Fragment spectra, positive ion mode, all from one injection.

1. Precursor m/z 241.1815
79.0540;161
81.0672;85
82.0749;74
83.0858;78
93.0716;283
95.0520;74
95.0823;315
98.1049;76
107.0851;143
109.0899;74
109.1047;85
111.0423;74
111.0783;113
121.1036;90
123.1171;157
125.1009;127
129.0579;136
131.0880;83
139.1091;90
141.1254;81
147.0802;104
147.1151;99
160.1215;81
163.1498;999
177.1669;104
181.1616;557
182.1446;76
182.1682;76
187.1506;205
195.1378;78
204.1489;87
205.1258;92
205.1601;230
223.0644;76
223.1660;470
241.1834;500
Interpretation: Best ion formula, uncertain: C14H25O3+. A better scan would help confirm this. Retention 3.0 min.
Chance of each structure for C14H24O3 [M+H]+: CC(=O)OC12CCCOC1(C)CCCC2(C)C 0.12 | none of these 0.88
Fragment ions: 79.0540 C6H7+ | 83.0858 C6H11+ | 93.0716 C7H9+ | 107.0851 C8H11+ | 123.1171 C9H15+ | 163.1498 C12H19+ | 187.1506 C14H19+ | 195.1378 C12H19O2+ | 205.1601 C14H21O+ | 241.1834 C14H25O3+ precursor

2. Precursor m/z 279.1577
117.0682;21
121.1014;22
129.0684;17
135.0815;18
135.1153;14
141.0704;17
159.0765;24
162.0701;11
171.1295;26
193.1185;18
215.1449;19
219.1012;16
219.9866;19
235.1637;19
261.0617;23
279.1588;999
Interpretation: Best ion formula, uncertain: C14H24NaO4+. Another ion of the same compound would help confirm this. Retention 3.0 min.

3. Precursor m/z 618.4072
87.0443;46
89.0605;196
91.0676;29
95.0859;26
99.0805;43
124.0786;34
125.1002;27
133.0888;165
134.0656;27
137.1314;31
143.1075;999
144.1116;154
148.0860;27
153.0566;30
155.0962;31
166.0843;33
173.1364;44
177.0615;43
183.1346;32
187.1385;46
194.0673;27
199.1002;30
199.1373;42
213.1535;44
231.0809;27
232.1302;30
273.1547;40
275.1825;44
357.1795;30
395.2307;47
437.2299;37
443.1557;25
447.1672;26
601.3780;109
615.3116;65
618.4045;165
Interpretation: [M+NH4]+ of C28H56O13; best candidate, uncertain: CCCCCC(=O)OCCOCCOCCOCCOCCOCCOCCOCCOCCOCCOCCO. Retention 3.1 min.
Chance of each structure for C28H56O13 [M+NH4]+: CCCCCC(=O)OCCOCCOCCOCCOCCOCCOCCOCCOCCOCCOCCO 0.66 | CCC(C)(C)C(=O)OCCOCCOCCOCCOCCOCCOCCOCCOCCOCCOCCO 0.03 | none of these 0.31
Fragment ions: 87.0443 C4H7O2+ | 89.0605 C4H9O2+ | 99.0805 C6H11O+ | 143.1075 C8H15O2+ | 275.1825 C21H23+ | 618.4045 C28H60NO13+ precursor

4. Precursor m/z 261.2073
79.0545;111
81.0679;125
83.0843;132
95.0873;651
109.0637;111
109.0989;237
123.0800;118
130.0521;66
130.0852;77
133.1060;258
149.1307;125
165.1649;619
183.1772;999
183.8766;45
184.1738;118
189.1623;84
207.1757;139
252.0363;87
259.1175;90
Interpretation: Best ion formula, uncertain: C14H29O4+. Another ion of the same compound would help confirm this. Retention 3.4 min.

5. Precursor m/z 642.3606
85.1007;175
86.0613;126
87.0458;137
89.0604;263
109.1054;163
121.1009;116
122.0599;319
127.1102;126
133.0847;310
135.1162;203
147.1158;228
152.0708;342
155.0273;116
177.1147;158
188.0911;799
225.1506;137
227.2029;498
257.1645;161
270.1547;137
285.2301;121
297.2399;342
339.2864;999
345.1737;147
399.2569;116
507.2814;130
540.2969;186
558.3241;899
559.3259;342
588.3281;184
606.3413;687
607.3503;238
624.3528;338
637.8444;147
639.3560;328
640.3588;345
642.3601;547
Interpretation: Neutral losses: H2O to 624.3528, 2 H2O to 606.3413, 3 H2O to 588.3281. By mass alone: 89.0604 C4H9O2+, 87.0458 C4H7O2+, 86.0613 C4H8NO+, 85.1007 C6H13+. Commonly read as 89.0604 (polyethylene glycol unit), though other structures fit. Retention 4.4 min.

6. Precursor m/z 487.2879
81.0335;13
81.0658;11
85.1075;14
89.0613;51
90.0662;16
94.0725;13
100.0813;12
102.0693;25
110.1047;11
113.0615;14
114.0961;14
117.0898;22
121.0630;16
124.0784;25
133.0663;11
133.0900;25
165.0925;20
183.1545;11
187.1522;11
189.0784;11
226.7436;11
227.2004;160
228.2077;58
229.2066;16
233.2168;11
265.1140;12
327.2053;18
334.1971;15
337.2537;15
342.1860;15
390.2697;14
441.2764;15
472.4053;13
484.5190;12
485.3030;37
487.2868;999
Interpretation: By mass alone: 113.0615 C6H9O2+, 89.0613 C4H9O2+. Commonly read as 89.0613 (polyethylene glycol unit), though other structures fit. Retention 4.4 min.

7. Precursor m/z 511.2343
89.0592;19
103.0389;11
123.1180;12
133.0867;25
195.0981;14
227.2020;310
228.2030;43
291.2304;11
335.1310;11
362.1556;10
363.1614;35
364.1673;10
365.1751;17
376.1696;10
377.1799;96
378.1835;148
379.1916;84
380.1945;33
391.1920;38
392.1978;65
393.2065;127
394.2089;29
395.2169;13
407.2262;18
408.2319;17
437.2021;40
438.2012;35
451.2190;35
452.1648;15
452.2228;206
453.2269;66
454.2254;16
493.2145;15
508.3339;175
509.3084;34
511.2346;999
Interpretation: Neutral losses: C5H8O4 to 379.1916. By mass alone: 89.0592 C4H9O2+. Retention 4.9 min.

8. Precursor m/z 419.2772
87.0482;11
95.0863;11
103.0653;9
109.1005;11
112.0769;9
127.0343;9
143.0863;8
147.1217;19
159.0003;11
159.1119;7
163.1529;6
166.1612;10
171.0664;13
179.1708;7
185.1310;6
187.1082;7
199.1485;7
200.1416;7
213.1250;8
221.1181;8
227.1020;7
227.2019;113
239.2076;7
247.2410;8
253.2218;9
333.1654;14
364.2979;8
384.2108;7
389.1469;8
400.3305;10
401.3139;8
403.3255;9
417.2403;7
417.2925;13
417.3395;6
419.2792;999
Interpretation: Best ion formula, uncertain: C23H40NaO5+. Another ion of the same compound would help confirm this. Retention 4.9 min.
Fragment ions: 95.0863 C7H11+ | 143.0863 C11H11+ | 171.0664 C8H11O4+ | 199.1485 C15H19+ | 213.1250 C13H18NaO+ | 221.1181 C13H17O3+ | 227.2019 C14H27O2+ | 419.2792 C23H40NaO5+ precursor

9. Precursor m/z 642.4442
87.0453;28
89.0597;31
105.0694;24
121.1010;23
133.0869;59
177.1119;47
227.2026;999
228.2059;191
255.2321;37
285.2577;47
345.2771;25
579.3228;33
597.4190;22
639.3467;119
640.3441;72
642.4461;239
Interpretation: [M+NH4]+ of C31H60O12; a weak lead is CCCCCCCCCCCC(=O)OCCOCCOCCOCCOCCOCCOCCOCCOCCC(=O)O or something close to it. Retention 5.0 min.
Chance of each structure for C31H60O12 [M+NH4]+: CCCCCCCCCCCC(=O)OCCOCCOCCOCCOCCOCCOCCOCCOCCC(=O)O 0.39 | CCCCCCCCCCCC(=O)OCCOCCOCCOCCOCCOCCOCCOCCOCC(=O)OC 0.18 | none of these 0.43
Fragment ions: 133.0869 C6H13O3+ | 177.1119 C8H17O4+ | 227.2026 C14H27O2+ | 285.2577 C21H33+ | 642.4461 C31H64NO12+ precursor

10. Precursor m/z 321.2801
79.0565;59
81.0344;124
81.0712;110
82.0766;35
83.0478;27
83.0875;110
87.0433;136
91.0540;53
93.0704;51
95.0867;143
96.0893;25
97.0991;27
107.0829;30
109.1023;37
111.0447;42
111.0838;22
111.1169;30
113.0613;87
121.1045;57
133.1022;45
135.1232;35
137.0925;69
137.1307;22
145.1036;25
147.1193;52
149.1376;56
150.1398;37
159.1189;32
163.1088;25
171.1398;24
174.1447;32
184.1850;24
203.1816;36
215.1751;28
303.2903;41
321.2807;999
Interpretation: Best ion formula, uncertain: C21H37O2+. Retention 5.4 min.

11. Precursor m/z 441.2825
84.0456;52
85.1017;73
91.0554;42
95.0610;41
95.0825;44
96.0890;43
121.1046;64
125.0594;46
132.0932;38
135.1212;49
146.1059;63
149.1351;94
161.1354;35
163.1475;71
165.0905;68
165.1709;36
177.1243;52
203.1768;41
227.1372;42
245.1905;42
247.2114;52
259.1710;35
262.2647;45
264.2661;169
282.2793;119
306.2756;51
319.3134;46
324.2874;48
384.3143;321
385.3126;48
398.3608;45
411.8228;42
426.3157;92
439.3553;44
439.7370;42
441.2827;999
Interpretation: By mass alone: 95.0610 C5H7N2+, 91.0554 C7H7+, 85.1017 C6H13+, 84.0456 C4H6NO+. Commonly read as 84.0456 (glutamate or glutamine fragment), though other structures fit. Retention 5.5 min.

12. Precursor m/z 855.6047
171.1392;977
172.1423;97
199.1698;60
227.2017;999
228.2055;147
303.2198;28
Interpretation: [M+H]+ of C44H86O15; a weak lead is CCCCCCCCCCCC(=O)OCCOCCOCCOCCOCCOCCOCCOCCOCCOCCOCCOCCOC(=O)CCCCCCC or something close to it. Retention 6.3 min.
Chance of each structure for C44H86O15 [M+H]+: CCCCCCCCCCCC(=O)OCCOCCOCCOCCOCCOCCOCCOCCOCCOCCOCCOCCOC(=O)CCCCCCC 0.42 | CCCCCCCCCCCC(=O)OCCOCCOCCOCCOCCOCCOCCOCCOCCOCCOCCOCCOC(=O)C(CC)CCCC 0.05 | none of these 0.53
Fragment ions: 171.1392 C10H19O2+ | 199.1698 C12H23O2+ | 227.2017 C14H27O2+

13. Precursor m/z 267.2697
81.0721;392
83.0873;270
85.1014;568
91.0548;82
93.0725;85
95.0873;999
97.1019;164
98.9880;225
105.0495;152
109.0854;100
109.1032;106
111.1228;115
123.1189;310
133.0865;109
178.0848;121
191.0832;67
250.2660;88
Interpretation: Ion formula C18H35O+; adduct and structure open. A better scan would help confirm this. Much of the strong signal is not assigned to this ion. Retention 7.3 min.

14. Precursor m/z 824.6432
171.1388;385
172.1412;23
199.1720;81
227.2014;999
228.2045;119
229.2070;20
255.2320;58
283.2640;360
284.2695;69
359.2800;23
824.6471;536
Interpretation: Likely formula C44H86O12 ([M+NH4]+, ion C44H90NO12+). Retention 7.6 min.
Chance of each structure for C44H86O12 [M+NH4]+: CCCCCCCCCCCCCC(=O)OCCOCCOCCOCCOCCOCCOCCOCCOCCOC(=O)CCCCCCCCCCC (in silico) 0.19 | none of these 0.81
Fragment ions: 171.1388 C10H19O2+ | 199.1720 C12H23O2+ | 227.2014 C14H27O2+ | 255.2320 C16H31O2+ | 283.2640 C18H35O2+ | 824.6471 C44H90NO12+ precursor

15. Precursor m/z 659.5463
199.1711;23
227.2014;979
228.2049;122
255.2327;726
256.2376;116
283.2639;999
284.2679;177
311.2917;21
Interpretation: Best ion formula, uncertain: C38H75O8+. Another ion of the same compound would help confirm this. Retention 9.0 min.
Fragment ions: 227.2014 C14H27O2+ | 255.2327 C16H31O2+ | 283.2639 C18H35O2+

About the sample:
Sample origin: Homo sapiens
Acquired on: maXis
Run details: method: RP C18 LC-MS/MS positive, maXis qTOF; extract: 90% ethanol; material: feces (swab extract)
Data set: AMG 500 antibiotics 09222016
Tags: Fecal, American Gut, antibiotic
